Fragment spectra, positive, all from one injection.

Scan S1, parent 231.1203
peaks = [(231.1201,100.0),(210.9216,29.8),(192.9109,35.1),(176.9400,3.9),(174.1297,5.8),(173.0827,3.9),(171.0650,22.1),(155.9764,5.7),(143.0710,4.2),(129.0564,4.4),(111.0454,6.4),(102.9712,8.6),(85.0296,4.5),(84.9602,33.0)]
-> Best ion formula, uncertain: C9H20NaO5+. A better scan would help confirm this. Much of the strong signal is not assigned to this ion. RT 0.3 min.

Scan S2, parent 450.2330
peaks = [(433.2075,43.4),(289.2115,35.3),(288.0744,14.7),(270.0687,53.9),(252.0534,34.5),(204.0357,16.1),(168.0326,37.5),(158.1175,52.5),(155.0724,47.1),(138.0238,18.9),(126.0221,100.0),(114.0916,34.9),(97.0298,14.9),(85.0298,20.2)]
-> Best ion formula, uncertain: C20H36NO10+. RT 0.3 min.

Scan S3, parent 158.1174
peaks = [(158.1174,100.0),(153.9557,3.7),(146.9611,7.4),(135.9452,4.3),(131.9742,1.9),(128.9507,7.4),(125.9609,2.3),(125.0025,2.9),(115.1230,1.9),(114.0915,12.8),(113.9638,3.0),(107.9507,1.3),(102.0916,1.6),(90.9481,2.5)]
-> Composition C8H16NO2+; not identified further. A better scan would help confirm this. RT 0.3 min.

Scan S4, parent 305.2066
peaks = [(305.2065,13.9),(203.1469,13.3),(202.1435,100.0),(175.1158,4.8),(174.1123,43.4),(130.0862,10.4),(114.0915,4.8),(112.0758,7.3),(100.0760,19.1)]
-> Formula candidates: C14H29N2O5+ 0.62. Top candidate: [M+H]+ of C14H28N2O5. RT 0.3 min.

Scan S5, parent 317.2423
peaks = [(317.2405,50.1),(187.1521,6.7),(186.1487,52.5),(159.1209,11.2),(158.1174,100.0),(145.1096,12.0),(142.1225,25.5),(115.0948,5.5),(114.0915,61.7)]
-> Formula candidates: C16H33N2O4+ 0.58. Top candidate: [M+H]+ of C16H32N2O4. RT 0.3 min.

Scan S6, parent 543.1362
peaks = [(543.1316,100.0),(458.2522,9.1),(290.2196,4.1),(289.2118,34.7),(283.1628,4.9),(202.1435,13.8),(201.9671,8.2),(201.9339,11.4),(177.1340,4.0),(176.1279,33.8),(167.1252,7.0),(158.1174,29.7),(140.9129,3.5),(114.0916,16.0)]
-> Best ion formula, uncertain: C25H27ClF3N2O4S+. Estimated probability 0.61. RT 0.3 min.

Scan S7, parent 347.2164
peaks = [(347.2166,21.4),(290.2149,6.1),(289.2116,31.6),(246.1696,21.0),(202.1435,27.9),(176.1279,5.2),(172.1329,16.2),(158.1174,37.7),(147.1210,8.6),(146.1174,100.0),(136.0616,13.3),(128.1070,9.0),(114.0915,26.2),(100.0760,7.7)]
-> Formula candidates: C16H31N2O6+ 0.13. RT 0.3 min.

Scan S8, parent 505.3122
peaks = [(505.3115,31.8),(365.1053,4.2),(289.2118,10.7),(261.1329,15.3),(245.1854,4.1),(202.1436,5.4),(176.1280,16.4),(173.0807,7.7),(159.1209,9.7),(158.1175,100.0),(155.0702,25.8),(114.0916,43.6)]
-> Best ion formula, uncertain: C24H45N2O9+. Estimated probability 0.50. RT 0.4 min.

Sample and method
Organism: Homo sapiens
Instrument: Q Exactive
Preparation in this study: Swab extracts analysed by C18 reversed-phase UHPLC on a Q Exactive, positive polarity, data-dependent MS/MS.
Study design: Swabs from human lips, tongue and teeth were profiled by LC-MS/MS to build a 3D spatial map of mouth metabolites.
Method: C18 RP-UHPLC, Q Exactive, positive mode
Material: mouth swab
Study: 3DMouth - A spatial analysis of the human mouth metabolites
Keywords: Human, Swab, Mouth, Teeth
